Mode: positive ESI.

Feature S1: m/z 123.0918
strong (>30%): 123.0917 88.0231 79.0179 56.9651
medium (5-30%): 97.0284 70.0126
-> Tentative composition C7H11N2+. The call may need more than this one scan. Much of the strong signal is not assigned to this ion. tR 756 s.

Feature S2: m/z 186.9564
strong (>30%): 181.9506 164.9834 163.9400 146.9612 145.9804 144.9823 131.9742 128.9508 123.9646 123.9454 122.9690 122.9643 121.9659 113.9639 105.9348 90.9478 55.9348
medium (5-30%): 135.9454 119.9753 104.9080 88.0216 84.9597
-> Reads as inorganic or metal-containing ion. tR 756 s.

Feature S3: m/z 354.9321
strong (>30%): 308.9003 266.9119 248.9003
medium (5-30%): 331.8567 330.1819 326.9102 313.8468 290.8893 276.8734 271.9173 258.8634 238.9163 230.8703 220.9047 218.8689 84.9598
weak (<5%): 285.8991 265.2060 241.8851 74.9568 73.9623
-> Reads as inorganic or metal-containing ion. tR 756 s.

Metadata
Mass spectrometer: Q Exactive
Sample: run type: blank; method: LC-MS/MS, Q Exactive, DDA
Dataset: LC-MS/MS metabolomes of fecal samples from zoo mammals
Keywords: Feces
